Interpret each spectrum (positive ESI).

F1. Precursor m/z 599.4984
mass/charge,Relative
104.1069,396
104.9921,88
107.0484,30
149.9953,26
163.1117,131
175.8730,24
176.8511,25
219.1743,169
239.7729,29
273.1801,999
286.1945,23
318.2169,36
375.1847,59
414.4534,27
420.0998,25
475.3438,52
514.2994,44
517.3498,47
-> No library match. Ranked ion formulas (unconfirmed): C34H67N2O6+ (score 0.62, explains 54%). If C34H67N2O6+: assigned ions: 273.1801 C13H25N2O4+, 219.1743 C15H23O+, 163.1117 C11H15O+, 104.1069 C5H14NO+. Elutes at 7.4 min.

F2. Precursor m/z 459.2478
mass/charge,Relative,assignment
95.0854,28,
146.9818,999,C2H5NaO4P+
239.2368,28,
257.2476,54,C16H33O2+
313.2736,939,C19H37O3+
441.3725,50,
459.2480,401,C21H41NaO7P+ precursor
-> Tentatively C=COP(=O)(O)OCC(O)COC(=O)CCCCCCCCCCCCCCC or a related isomer (C21H41O7P, [M+Na]+). Confidence 0.50. Elutes at 7.4 min.
Chance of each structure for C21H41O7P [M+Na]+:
C=COP(=O)(O)OCC(O)COC(=O)CCCCCCCCCCCCCCC: 0.25
CCCCCCCCCCCCCCCC(=O)OCC(O)COP1(=O)OCCO1 (in silico): 0.10
none of these: 0.65

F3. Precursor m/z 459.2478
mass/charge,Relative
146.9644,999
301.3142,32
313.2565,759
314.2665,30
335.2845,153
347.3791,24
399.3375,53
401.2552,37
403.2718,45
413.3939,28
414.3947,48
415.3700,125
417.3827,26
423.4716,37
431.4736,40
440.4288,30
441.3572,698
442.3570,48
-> Tentative composition C21H41NaO7P+. A better scan would help confirm this. Much of the strong signal is not assigned to this ion. Elutes at 7.4 min.

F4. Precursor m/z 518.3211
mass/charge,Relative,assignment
104.1068,170,C5H14NO+
146.9818,727,C2H5NaO4P+
313.2736,476,C19H37O3+
335.2555,21,
459.2480,999,C21H41NaO7P+ (loss of C3H9N)
518.3241,176,C24H50NNaO7P+ precursor
-> Tentatively the lipid LPC 16:0 (C24H50NO7P, [M+Na]+). Confidence 0.64. Elutes at 7.5 min.

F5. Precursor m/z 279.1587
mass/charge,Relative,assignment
95.0853,131,C7H11+
109.1014,70,C8H13+
121.1015,25,
123.1171,64,C9H15+
135.1169,32,
137.1322,52,C10H17+
149.0233,999,C8H5O3+
151.1483,36,
173.1319,31,
177.1297,26,
236.2350,43,
261.2213,54,
262.1809,23,
265.3095,22,
-> Tentatively Dibutyl phthalate, CCCCOC(=O)c1ccccc1C(=O)OCCCC or a related isomer (C16H22O4, [M+H]+). Confidence 0.50. Elutes at 7.5 min.
Chance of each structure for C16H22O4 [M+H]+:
Dibutyl phthalate, CCCCOC(=O)c1ccccc1C(=O)OCCCC: 0.50
Diisobutyl phthalate, CC(C)COC(=O)c1ccccc1C(=O)OCC(C)C: 0.07
MEHP, CCCCC(CC)COC(=O)c1ccccc1C(=O)O: 0.05
none of these: 0.38

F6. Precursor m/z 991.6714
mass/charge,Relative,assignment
478.3697,174,
496.3677,999,C25H56NO4P2+
510.3822,68,C26H58NO4P2+
599.4507,318,C34H63O8+
-> Ion formula C48H101N2O14P2+; adduct and structure open. A better scan would help confirm this. Confidence 0.96. Elutes at 7.6 min.

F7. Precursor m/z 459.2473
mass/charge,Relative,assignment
95.0854,8,
146.9817,404,C2H5NaO4P+
176.9919,12,
257.2477,10,
313.2736,340,C19H37O3+
335.2557,9,
415.2216,50,C19H37NaO6P+ (loss of C2H4O)
441.3731,10,
459.2480,999,C21H41NaO7P+ precursor
-> Tentatively C=COP(=O)(O)OCC(O)COC(=O)CCCCCCCCCCCCCCC or a related isomer (C21H41O7P, [M+Na]+). Confidence 0.51. Elutes at 7.7 min.
Chance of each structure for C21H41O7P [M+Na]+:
C=COP(=O)(O)OCC(O)COC(=O)CCCCCCCCCCCCCCC: 0.25
CCCCCCCCCCCCCCCC(=O)OCC(O)COP1(=O)OCCO1 (in silico): 0.10
none of these: 0.65

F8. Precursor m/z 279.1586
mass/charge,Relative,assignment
95.0851,181,C7H11+
107.0857,22,
109.1009,122,C8H13+
121.1011,37,
122.1167,20,
123.1166,86,C9H15+
137.1324,96,C10H17+
147.1163,32,
149.0232,999,C8H5O3+
151.1484,26,
173.1322,47,C13H17+
177.1270,24,
213.9028,21,
222.2224,60,
231.0109,24,
236.2380,90,
261.2196,57,
262.1812,29,
-> C16H23O4+; most likely C16H22O4 as [M+H]+. No structure assigned. Confidence 0.94. Elutes at 7.7 min.
Chance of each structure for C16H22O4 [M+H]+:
Dibutyl phthalate, CCCCOC(=O)c1ccccc1C(=O)OCCCC: 0.30
Diisobutyl phthalate, CC(C)COC(=O)c1ccccc1C(=O)OCC(C)C: 0.07
MEHP, CCCCC(CC)COC(=O)c1ccccc1C(=O)O: 0.05
none of these: 0.58

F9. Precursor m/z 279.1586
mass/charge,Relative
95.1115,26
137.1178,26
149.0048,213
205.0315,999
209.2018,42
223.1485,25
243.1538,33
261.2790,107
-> Ion formula C16H23O4+; adduct and structure open. A better scan would help confirm this. Much of the strong signal is not assigned to this ion. Elutes at 7.7 min.

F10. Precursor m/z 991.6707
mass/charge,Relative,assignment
478.3340,167,
496.3427,999,C31H46NO4+
510.4514,79,C31H60NO4+
599.4586,366,C31H69O6P2+
-> Ion formula C48H101N2O14P2+; adduct and structure open. A better scan would help confirm this. Confidence 0.97. Elutes at 7.7 min.

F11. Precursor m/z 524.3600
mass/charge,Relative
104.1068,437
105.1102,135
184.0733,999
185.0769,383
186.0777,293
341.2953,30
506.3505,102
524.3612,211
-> Tentative composition C26H53NO7P+. Class: Glycerophospholipids. What was isolated is the M+2 isotope of that ion. Confidence 0.85. Elutes at 7.9 min.

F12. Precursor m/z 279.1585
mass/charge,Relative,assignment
93.0695,33,
95.0852,312,C7H11+
109.1009,166,C8H13+
121.1008,60,C9H13+
123.1166,127,C9H15+
131.0868,30,
133.1011,29,
135.1167,56,C10H15+
137.1324,119,C10H17+
149.0232,999,C8H5O3+
149.1329,52,C11H17+
173.1306,49,
195.1370,34,
209.1519,49,
222.2221,39,
223.1700,43,C14H23O2+ (loss of C2O2)
236.2370,49,
261.2219,52,
-> C16H23O4+; most likely C16H22O4 as [M+H]+. No structure assigned. Confidence 0.91. Elutes at 7.9 min.
Chance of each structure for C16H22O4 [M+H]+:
Dibutyl phthalate, CCCCOC(=O)c1ccccc1C(=O)OCCCC: 0.30
Diisobutyl phthalate, CC(C)COC(=O)c1ccccc1C(=O)OCC(C)C: 0.07
MEHP, CCCCC(CC)COC(=O)c1ccccc1C(=O)O: 0.05
none of these: 0.58

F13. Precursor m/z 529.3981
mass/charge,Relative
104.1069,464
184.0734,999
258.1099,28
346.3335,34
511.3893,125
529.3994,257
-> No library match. Ranked ion formulas (unconfirmed): C32H53N2O4+ (score 0.80, explains 85%); C25H58N2O7P+ (score 0.11, explains 86%). Top candidate: [M+H]+ of C32H52N2O4. If C32H53N2O4+: fragment formulas: 511.3893 C32H51N2O3+, 104.1069 C5H14NO+. Mass differences fit H2O to 511.3893. Elutes at 7.9 min.

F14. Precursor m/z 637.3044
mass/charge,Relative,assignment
337.0241,76,C11H15O8P2+
393.0866,178,C15H23O8P2+
469.1183,48,C21H27O8P2+
525.1807,406,C25H35O8P2+
526.1840,50,
581.2430,999,C29H43O8P2+ (loss of C4H8)
582.2475,141,
637.3060,129,C33H51O8P2+ precursor
-> Tentative composition C33H51O8P2+. Confidence 0.58. Elutes at 7.9 min.
Chance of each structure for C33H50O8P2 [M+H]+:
CC(C)(C)c1ccc(OP2(=O)OCC3(CO2)COP(=O)(Oc2ccc(C(C)(C)C)cc2C(C)(C)C)OC3)c(C(C)(C)C)c1: 0.47
none of these: 0.53

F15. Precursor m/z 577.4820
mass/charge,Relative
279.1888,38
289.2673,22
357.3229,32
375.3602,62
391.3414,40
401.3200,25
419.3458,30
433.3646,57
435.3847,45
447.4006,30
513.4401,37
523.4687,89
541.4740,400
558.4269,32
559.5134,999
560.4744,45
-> Ion formula C36H65O5+; adduct and structure open. A better scan would help confirm this. Much of the strong signal is not assigned to this ion. Elutes at 8.2 min.

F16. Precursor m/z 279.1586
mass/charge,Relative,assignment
95.0852,430,C7H11+
107.0850,78,C8H11+
109.1010,281,C8H13+
121.1011,91,C9H13+
123.1168,251,C9H15+
135.1169,134,C10H15+
137.1325,224,C10H17+
149.0233,999,C8H5O3+
149.1327,95,C11H17+
151.1481,88,C11H19+
159.1172,68,C12H15+
173.1326,95,C13H17+
177.1272,58,C12H17O+
191.1423,58,C13H19O+ (loss of C3H4O3)
195.1377,62,C12H19O2+ (loss of C4H4O2)
209.1531,86,C13H21O2+ (loss of C3H2O2)
243.2106,60,
261.2211,164,
-> C16H23O4+; most likely C16H22O4 as [M+H]+. No structure assigned. Class: Benzene and substituted derivatives. Confidence 0.98. Elutes at 8.2 min.
Chance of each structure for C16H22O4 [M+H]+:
Dibutyl phthalate, CCCCOC(=O)c1ccccc1C(=O)OCCCC: 0.30
Diisobutyl phthalate, CC(C)COC(=O)c1ccccc1C(=O)OCC(C)C: 0.10
MEHP, CCCCC(CC)COC(=O)c1ccccc1C(=O)O: 0.04
none of these: 0.56

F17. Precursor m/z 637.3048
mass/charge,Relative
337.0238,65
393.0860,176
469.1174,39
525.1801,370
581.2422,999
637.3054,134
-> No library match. Ranked ion formulas (unconfirmed): C29H49O15+ (score 0.81, explains 92%). Top candidate: [M+H]+ of C29H48O15. If C29H49O15+: peaks explained: 581.2422 C25H41O15+, 525.1801 C21H33O15+, 393.0860 C11H21O15+, 337.0238 C7H13O15+. Mass differences fit C4H8 to 581.2422. Elutes at 8.3 min.

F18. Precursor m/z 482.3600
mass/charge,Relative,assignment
104.1068,999,C5H14NO+
124.9998,40,C2H6O4P+
184.0733,212,C5H15NO4P+
482.3602,605,C24H53NO6P+ precursor
-> Likely the lipid LPC O-16:0 (C24H52NO6P, [M+H]+). Confidence 0.84. Elutes at 8.3 min.

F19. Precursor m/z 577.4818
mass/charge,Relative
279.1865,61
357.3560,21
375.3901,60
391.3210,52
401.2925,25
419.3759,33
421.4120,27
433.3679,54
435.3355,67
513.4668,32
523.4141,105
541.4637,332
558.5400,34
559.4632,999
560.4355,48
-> Tentative composition C36H65O5+. Elutes at 8.4 min.

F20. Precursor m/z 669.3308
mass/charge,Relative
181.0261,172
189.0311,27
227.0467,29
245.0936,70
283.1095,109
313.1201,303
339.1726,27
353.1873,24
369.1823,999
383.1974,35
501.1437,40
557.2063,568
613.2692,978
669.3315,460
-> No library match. Ranked ion formulas (unconfirmed): C41H46N2NaO5+ (score 0.11, explains 100%). Mass differences fit C4H8 to 613.2692. Elutes at 8.4 min.

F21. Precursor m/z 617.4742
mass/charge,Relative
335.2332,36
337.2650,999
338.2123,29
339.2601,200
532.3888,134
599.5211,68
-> Tentative composition C36H66NaO6+. A better scan would help confirm this. Elutes at 8.4 min.

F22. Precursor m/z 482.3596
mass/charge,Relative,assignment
104.1068,999,C5H14NO+
124.9998,38,
184.0732,200,C5H15NO4P+
482.3602,549,C24H53NO6P+ precursor
-> Likely the lipid LPC O-16:0 (C24H52NO6P, [M+H]+). Confidence 0.84. Elutes at 8.4 min.

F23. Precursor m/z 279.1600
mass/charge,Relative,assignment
95.0853,325,C7H11+
109.1010,232,C8H13+
121.1010,70,C9H13+
123.1168,164,C9H15+
133.1017,41,C10H13+
135.1172,92,C10H15+
137.1326,240,C10H17+
147.1174,60,C11H15+
149.0233,999,C8H5O3+
149.1326,48,C11H17+
151.1485,90,C11H19+
173.1326,87,C13H17+
177.1281,62,C12H17O+
195.1385,95,C12H19O2+ (loss of C4H4O2)
209.1538,96,C13H21O2+ (loss of C3H2O2)
223.1692,82,C14H23O2+ (loss of C2O2)
243.2105,93,
261.2215,271,
-> C16H23O4+; most likely C16H22O4 as [M+H]+. No structure assigned. Confidence 0.98. Elutes at 8.4 min.
Chance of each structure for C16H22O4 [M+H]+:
Dibutyl phthalate, CCCCOC(=O)c1ccccc1C(=O)OCCCC: 0.30
Diisobutyl phthalate, CC(C)COC(=O)c1ccccc1C(=O)OCC(C)C: 0.10
MEHP, CCCCC(CC)COC(=O)c1ccccc1C(=O)O: 0.04
none of these: 0.56

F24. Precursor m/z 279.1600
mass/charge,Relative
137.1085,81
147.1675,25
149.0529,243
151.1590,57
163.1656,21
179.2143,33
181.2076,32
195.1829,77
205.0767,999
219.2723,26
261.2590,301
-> Ion formula C16H23O4+; adduct and structure open. A better scan would help confirm this. Much of the strong signal is not assigned to this ion. Elutes at 8.4 min.

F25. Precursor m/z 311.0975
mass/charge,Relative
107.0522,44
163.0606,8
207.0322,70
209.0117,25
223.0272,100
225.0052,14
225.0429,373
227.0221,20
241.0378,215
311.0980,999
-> Likely siloxane background ion. Confidence 0.95. Elutes at 8.4 min.

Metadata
Organism: Homo sapiens
Acquired on: LTQ Velos ETD
This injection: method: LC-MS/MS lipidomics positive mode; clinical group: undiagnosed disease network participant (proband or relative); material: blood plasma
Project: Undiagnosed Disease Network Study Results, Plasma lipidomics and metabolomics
